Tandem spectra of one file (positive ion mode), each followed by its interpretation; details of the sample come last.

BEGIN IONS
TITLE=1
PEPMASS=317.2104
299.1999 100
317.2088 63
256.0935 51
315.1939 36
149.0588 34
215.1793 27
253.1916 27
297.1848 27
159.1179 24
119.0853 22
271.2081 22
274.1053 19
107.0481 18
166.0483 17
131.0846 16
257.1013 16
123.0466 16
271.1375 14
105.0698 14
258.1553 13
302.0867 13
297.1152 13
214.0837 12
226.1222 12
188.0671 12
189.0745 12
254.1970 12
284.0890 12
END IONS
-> C20H29O3+; most likely C20H28O3 as [M+H]+. No structure assigned. It comes off at 190 s.

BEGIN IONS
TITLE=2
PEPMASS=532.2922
532.2883 100 precursor
512.2659 82
530.2767 79
126.0209 77 C2H8NO3S+
208.0614 60 C7H14NO4S+
496.2698 59 C26H42NO6S+
478.2624 58 C26H40NO5S+
460.2487 53 C26H38NO4S+
514.2803 45 C26H44NO7S+
513.2716 42 C26H43NO7S+•
335.2381 40 C21H35OS+
351.2343 38
476.2472 36
494.2543 31
209.1324 29 C16H17+
386.1820 25 C15H32NO8S+
175.1092 25
458.2350 24
515.2823 21
131.0874 20 C7H15S+
333.2187 20 C24H29O+
529.2811 19
173.1340 18 C10H21S+
227.1415 18 C16H19O+
392.1921 17
336.2368 16 C16H34NO6+
210.1336 16 C8H20NO5+
315.2214 16
END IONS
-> Ion formula probably C26H46NO8S+. Likely class: Steroids and steroid derivatives. Confidence 0.90. It comes off at 194 s.
Ranked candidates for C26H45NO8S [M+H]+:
  CCC12CCC(O)CC1C(O)C(O)C1C3CCC(C(C)CCC(=O)NCCS(=O)(=O)O)C3C(O)CC12, p=15%
  CC(CCC(=O)NCCS(=O)(=O)O)C1CCC2(O)C3C(O)CC4CC(O)CC(O)C4(C)C3CCC12C, p=15%
  CC(CCC(=O)NCCS(=O)(=O)O)C1CCC2C3C(O)C(O)C4CC(O)CCC4(C)C3CC(O)C12C (in silico), p=3%
  none of these, p=67%

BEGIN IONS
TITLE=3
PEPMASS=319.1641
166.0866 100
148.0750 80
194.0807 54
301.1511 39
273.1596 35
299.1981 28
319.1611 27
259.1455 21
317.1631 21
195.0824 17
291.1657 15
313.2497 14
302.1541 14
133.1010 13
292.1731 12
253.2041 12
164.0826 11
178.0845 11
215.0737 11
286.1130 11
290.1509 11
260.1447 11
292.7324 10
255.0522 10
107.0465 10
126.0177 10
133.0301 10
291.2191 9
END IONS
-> C17H23N2O4+; most likely C17H22N2O4 as [M+H]+. No structure assigned. It comes off at 195 s.

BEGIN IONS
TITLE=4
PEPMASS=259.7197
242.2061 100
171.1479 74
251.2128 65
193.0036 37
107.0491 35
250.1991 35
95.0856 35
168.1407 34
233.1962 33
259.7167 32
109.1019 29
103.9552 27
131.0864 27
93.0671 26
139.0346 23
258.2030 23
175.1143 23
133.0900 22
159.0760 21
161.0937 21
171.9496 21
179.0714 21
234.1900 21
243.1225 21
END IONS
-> Unassigned. It comes off at 187 s.

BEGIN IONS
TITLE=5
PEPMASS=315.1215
133.0636 100 C9H9O+
315.1212 52 precursor
297.1096 50 C18H17O4+
149.0601 45
123.0438 28 C7H7O2+
145.0630 17 C10H9O+
161.0543 15
107.0485 14 C7H7O+
121.0630 14
134.0665 14
165.0523 13
298.1136 10
279.1052 10
147.1148 10
280.1061 8
251.1037 8 C17H15O2+
226.1676 7
284.1465 7
105.0687 7 C8H9+
148.0778 7
123.1169 7
203.0702 7 C12H11O3+
175.0718 6
277.2208 6
133.0416 6
296.1812 5
143.0826 5
145.0991 5
END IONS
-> Tentatively 6-Hydroxyenterolactone, O=C1OCC(Cc2cccc(O)c2)C1Cc1cc(O)ccc1O or a related isomer (C18H18O5, [M+H]+). Likely class: Furanoid lignans. Confidence 0.52. It comes off at 194 s.
Ranked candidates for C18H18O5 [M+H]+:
  5-Hydroxyenterolactone, O=C1OCC(Cc2cccc(O)c2)C1Cc1cc(O)cc(O)c1, p=26%
  4'-Hydroxyenterolactone, O=C1OCC(Cc2ccc(O)c(O)c2)C1Cc1cccc(O)c1, p=10%
  4-Hydroxyenterolactone, O=C1OCC(Cc2cccc(O)c2)C1Cc1ccc(O)c(O)c1, p=8%
  6'-Hydroxyenterolactone, O=C1OCC(Cc2cc(O)ccc2O)C1Cc1cccc(O)c1, p=4%
  6-Hydroxyenterolactone, O=C1OCC(Cc2cccc(O)c2)C1Cc1cc(O)ccc1O, p=4%
  none of these, p=48%

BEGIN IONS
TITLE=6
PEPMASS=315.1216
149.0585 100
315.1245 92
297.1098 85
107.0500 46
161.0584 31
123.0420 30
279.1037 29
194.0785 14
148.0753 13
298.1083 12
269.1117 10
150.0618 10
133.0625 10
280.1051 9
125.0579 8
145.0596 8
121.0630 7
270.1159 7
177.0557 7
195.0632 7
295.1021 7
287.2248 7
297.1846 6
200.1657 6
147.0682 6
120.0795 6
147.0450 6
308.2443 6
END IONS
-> Mass differences fit H2O to 297.1098. Low-mass fragments fit 145.0596 C5H9N2O3+, 120.0795 C8H10N+. It comes off at 192 s.

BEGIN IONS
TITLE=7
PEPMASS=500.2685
500.2674 100 precursor
482.2552 61 C25H40NO6S+
339.2298 55 C23H31O2+
321.2197 50 C23H29O+
483.2638 25 C25H41NO6S+•
464.2385 24
462.2690 16
126.0205 15 C2H8NO3S+
279.2075 14
357.2418 14
497.2989 13
208.0616 12 C7H14NO4S+
446.2311 11
253.1967 11 C16H29S+
195.1123 11
157.1010 10 C12H13+
498.1889 10
498.2128 10
215.1427 10 C15H19O+
229.1209 10 C15H17O2+
257.1298 10 C20H17+
465.2395 9
231.1364 9 C15H19O2+
281.1837 9
155.0861 9
262.1582 8 C19H20N+
497.2253 8
135.0817 8
END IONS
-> Ion formula probably C25H42NO7S+. Confidence 0.61. It comes off at 194 s.

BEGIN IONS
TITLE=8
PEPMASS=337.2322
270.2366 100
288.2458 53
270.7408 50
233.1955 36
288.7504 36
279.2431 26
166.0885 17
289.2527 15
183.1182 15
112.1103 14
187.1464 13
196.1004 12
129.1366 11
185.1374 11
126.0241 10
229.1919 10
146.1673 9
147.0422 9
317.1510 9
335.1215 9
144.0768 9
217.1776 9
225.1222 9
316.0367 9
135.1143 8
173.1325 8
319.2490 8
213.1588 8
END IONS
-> Low-mass fragments fit 173.1325 C13H17+, 112.1103 C7H14N+. It comes off at 195 s.

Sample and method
Species: Mus musculus
Acquired on: Bruker impact HD (Q-TOF)
Preparation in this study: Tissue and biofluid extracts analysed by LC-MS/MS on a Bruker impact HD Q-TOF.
Sample: treatment: poly(I:C) (maternal immune stimulation); time: embryonic day 17.5; material: feces
Title: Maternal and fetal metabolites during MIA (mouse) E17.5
